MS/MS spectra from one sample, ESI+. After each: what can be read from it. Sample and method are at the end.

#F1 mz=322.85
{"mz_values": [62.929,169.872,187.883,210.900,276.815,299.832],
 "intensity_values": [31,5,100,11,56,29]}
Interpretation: Reads as inorganic or metal-containing ion. Confidence 0.80. Retention 4.4 min.

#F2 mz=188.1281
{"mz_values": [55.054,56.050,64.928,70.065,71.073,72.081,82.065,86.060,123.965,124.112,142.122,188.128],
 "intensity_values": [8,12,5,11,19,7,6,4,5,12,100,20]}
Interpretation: Fragments with one fitting formula: 124.112 C8H14N+, 82.065 C5H8N+, 72.081 C4H10N+, 70.065 C4H8N+, 56.050 C3H6N+, 55.054 C4H7+. Formula: undetermined. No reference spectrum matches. Retention 4.5 min.

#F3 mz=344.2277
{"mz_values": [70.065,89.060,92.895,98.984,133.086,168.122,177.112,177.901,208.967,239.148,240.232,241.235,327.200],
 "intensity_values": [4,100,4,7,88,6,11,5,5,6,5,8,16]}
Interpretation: Fragments with one fitting formula: 133.086 C6H13O3+, 89.060 C4H9O2+. Commonly read as 133.086 (polyethylene glycol unit), 89.060 (polyethylene glycol unit), though other structures fit. Formula: undetermined. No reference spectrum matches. Retention 4.4 min.

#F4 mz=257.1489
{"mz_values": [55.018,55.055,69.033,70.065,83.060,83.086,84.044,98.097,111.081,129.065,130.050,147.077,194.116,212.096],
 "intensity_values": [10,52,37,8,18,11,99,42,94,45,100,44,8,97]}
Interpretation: Fragments with one fitting formula: 147.077 C5H11N2O3+, 130.050 C5H8NO3+, 111.081 C7H11O+, 98.097 C6H12N+, 84.044 C4H6NO+, 83.086 C6H11+, 83.060 C4H7N2+, 70.065 C4H8N+, 69.033 C4H5O+, 55.055 C4H7+, 55.018 C3H3O+. Commonly read as 84.044 (glutamate or glutamine fragment), though other structures fit. Formula: undetermined. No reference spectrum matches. Retention 4.3 min.

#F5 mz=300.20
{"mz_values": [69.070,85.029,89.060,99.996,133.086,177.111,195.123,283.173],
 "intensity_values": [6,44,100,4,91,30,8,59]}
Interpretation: Fragments with one fitting formula: 89.060 C4H9O2+, 85.029 C4H5O2+, 69.070 C5H9+. Commonly read as 89.060 (polyethylene glycol unit), though other structures fit. Formula: undetermined. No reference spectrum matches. Retention 4.4 min.

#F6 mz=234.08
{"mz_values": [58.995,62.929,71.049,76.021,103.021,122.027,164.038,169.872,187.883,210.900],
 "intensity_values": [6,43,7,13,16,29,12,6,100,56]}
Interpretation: Reads as inorganic or metal-containing ion. Confidence 0.80. Retention 4.5 min.

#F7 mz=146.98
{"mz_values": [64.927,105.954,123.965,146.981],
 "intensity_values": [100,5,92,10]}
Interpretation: Reads as inorganic or metal-containing ion. Confidence 0.80. Retention 4.4 min.

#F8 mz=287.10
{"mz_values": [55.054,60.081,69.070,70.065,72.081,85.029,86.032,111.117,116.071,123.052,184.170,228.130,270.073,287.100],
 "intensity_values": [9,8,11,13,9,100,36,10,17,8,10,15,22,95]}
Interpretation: Fragments with one fitting formula: 116.071 C5H10NO2+, 85.029 C4H5O2+, 72.081 C4H10N+, 70.065 C4H8N+, 69.070 C5H9+, 60.081 C3H10N+, 55.054 C4H7+. Commonly read as 85.029 (the acylcarnitine marker), though other structures fit. Formula: undetermined. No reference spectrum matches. Retention 4.5 min.

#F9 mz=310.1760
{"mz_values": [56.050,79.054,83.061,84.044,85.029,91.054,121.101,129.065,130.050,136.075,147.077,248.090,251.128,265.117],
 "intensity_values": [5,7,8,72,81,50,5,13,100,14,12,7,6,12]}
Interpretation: Fragments with one fitting formula: 147.077 C5H11N2O3+, 136.075 C8H10NO+, 130.050 C5H8NO3+, 129.065 C5H9N2O2+, 91.054 C7H7+, 85.029 C4H5O2+, 84.044 C4H6NO+, 83.061 C4H7N2+, 79.054 C6H7+, 56.050 C3H6N+. Commonly read as 91.054 (benzyl or tropylium), 84.044 (glutamate or glutamine fragment), though other structures fit. Formula: undetermined. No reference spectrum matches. Retention 4.5 min.

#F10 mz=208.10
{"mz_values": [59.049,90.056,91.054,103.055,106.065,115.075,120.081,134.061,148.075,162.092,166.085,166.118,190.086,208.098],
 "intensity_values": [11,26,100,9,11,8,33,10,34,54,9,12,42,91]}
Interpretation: Fragments with one fitting formula: 115.075 C6H11O2+, 90.056 C3H8NO2+, 59.049 C3H7O+. Formula: undetermined. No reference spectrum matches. Retention 4.4 min.

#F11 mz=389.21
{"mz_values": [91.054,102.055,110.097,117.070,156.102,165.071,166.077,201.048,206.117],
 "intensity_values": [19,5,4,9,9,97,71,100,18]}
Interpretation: Fragments with one fitting formula: 165.071 C13H9+, 156.102 C8H14NO2+, 117.070 C9H9+, 91.054 C7H7+. Commonly read as 91.054 (benzyl or tropylium), though other structures fit. Formula: undetermined. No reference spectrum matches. Retention 4.4 min.

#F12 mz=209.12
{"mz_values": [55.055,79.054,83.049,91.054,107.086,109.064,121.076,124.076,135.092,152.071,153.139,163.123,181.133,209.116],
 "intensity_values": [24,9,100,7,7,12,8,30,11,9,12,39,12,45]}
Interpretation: Formula: undetermined. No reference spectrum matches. Retention 4.3 min.

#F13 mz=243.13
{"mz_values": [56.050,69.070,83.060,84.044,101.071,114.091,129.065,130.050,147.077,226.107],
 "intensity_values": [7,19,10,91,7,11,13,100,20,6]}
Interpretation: Fragments with one fitting formula: 147.077 C5H11N2O3+, 114.091 C6H12NO+, 101.071 C4H9N2O+, 69.070 C5H9+, 56.050 C3H6N+. Formula: undetermined. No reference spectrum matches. Retention 4.4 min.

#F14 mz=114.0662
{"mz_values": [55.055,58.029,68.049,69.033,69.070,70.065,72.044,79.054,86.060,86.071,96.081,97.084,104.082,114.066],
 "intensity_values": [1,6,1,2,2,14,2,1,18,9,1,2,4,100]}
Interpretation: Fragments with one fitting formula: 86.071 C3H8N3+, 86.060 C4H8NO+, 72.044 C3H6NO+, 70.065 C4H8N+, 69.070 C5H9+, 69.033 C4H5O+, 68.049 C4H6N+, 58.029 C2H4NO+, 55.055 C4H7+. Commonly read as 70.065 (proline immonium), though other structures fit. Formula: undetermined. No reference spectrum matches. Retention 4.5 min.

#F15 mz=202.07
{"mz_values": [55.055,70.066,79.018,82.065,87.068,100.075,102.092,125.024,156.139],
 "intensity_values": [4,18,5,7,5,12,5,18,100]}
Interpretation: Fragments with one fitting formula: 125.024 C6H5O3+, 100.075 C5H10NO+, 82.065 C5H8N+, 79.018 C5H3O+, 70.066 C4H8N+. Commonly read as 70.066 (proline immonium), though other structures fit. Formula: undetermined. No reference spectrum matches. Retention 4.4 min.

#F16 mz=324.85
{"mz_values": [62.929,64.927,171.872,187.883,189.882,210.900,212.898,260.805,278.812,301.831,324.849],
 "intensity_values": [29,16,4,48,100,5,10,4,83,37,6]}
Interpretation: Reads as inorganic or metal-containing ion. Confidence 0.80. Retention 4.3 min.

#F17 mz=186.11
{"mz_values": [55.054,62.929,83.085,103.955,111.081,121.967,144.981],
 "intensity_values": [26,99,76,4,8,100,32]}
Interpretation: Formula: undetermined. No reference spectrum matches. Retention 4.4 min.

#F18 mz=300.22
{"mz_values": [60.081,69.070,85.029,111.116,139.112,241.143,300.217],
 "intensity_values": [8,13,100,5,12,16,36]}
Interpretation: Fragments with one fitting formula: 85.029 C4H5O2+, 69.070 C5H9+, 60.081 C3H10N+. Commonly read as 85.029 (the acylcarnitine marker), though other structures fit. Formula: undetermined. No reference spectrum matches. Retention 4.5 min.

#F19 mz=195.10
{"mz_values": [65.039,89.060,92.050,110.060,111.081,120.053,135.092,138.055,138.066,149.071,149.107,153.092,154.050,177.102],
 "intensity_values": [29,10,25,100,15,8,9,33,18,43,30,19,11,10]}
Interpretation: Fragments with one fitting formula: 149.107 C9H13N2+, 138.066 C6H8N3O+, 138.055 C7H8NO2+, 135.092 C8H11N2+, 111.081 C7H11O+, 89.060 C4H9O2+, 65.039 C5H5+. Formula: undetermined. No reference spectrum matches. Retention 4.4 min.

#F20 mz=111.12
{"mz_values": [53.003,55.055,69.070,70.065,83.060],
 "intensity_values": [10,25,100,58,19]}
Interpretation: Formula: undetermined. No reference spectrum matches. Retention 4.5 min.

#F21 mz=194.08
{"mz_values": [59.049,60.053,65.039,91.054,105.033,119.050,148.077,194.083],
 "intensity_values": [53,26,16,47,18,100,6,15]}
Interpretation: Fragments with one fitting formula: 91.054 C7H7+, 65.039 C5H5+, 59.049 C3H7O+. Commonly read as 91.054 (benzyl or tropylium), though other structures fit. Formula: undetermined. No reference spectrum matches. Retention 4.4 min.

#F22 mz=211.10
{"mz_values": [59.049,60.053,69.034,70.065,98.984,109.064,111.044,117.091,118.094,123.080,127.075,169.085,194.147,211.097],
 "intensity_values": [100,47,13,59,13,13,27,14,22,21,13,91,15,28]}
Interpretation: Fragments with one fitting formula: 117.091 C6H13O2+, 70.065 C4H8N+, 59.049 C3H7O+. Commonly read as 70.065 (proline immonium), though other structures fit. Formula: undetermined. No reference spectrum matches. Retention 4.3 min.

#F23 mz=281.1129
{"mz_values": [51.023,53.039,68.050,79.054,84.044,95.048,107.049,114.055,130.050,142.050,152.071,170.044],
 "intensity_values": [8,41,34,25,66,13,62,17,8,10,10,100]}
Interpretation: Fragments with one fitting formula: 152.071 C8H10NO2+, 142.050 C6H8NO3+, 130.050 C5H8NO3+, 114.055 C5H8NO2+, 107.049 C7H7O+, 84.044 C4H6NO+, 79.054 C6H7+, 68.050 C4H6N+, 53.039 C4H5+, 51.023 C4H3+. Commonly read as 84.044 (glutamate or glutamine fragment), though other structures fit. Formula: undetermined. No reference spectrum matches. Retention 4.4 min.

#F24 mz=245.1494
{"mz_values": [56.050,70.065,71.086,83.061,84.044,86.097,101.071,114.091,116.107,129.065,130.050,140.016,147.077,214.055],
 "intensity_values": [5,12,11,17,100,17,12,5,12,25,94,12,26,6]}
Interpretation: Fragments with one fitting formula: 147.077 C5H11N2O3+, 130.050 C5H8NO3+, 129.065 C5H9N2O2+, 116.107 C6H14NO+, 101.071 C4H9N2O+, 86.097 C5H12N+, 84.044 C4H6NO+, 83.061 C4H7N2+, 71.086 C5H11+, 70.065 C4H8N+, 56.050 C3H6N+. Commonly read as 86.097 (leucine or isoleucine immonium), 84.044 (glutamate or glutamine fragment), though other structures fit. Formula: undetermined. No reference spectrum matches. Retention 4.4 min.

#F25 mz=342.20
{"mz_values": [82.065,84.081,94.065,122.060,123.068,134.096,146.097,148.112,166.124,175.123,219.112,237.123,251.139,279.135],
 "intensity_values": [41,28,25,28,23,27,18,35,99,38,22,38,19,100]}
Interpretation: Fragments with one fitting formula: 148.112 C10H14N+, 134.096 C9H12N+, 122.060 C7H8NO+, 94.065 C6H8N+, 84.081 C5H10N+, 82.065 C5H8N+. Commonly read as 84.081 (lysine or pipecolate immonium), though other structures fit. Formula: undetermined. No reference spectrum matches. Retention 4.5 min.

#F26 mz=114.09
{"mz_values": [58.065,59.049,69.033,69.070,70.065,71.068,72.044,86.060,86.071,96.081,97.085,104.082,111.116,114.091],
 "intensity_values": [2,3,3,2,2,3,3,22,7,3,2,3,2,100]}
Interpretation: Fragments with one fitting formula: 96.081 C6H10N+, 86.071 C3H8N3+, 86.060 C4H8NO+, 72.044 C3H6NO+, 70.065 C4H8N+, 69.070 C5H9+, 69.033 C4H5O+, 59.049 C3H7O+, 58.065 C3H8N+. Formula: undetermined. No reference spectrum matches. Retention 4.4 min.

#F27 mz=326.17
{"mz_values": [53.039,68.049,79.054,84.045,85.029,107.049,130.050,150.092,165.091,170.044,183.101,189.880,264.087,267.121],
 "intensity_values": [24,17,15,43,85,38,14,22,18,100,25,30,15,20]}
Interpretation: Fragments with one fitting formula: 130.050 C5H8NO3+, 107.049 C7H7O+, 85.029 C4H5O2+, 84.045 C4H6NO+, 79.054 C6H7+, 68.049 C4H6N+, 53.039 C4H5+. Commonly read as 84.045 (glutamate or glutamine fragment), though other structures fit. Formula: undetermined. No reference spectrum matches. Retention 4.5 min.

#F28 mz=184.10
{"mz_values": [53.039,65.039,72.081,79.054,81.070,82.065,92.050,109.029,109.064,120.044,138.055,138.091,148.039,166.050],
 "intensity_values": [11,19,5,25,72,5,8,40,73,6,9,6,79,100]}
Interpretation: Formula: undetermined. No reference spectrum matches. Retention 4.5 min.

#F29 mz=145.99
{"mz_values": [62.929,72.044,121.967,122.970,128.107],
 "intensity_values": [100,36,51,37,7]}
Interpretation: Reads as inorganic or metal-containing ion. Confidence 0.80. Retention 4.4 min.

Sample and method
Sample origin: Homo sapiens
MS platform: Q Exactive
Run details: material: urine; smoking: Smoker; extract: chloroform/methanol/water (1:3:1); method: pHILIC, Q Exactive, positive mode MS/MS; clinical group: resistant hypertension patients
Study: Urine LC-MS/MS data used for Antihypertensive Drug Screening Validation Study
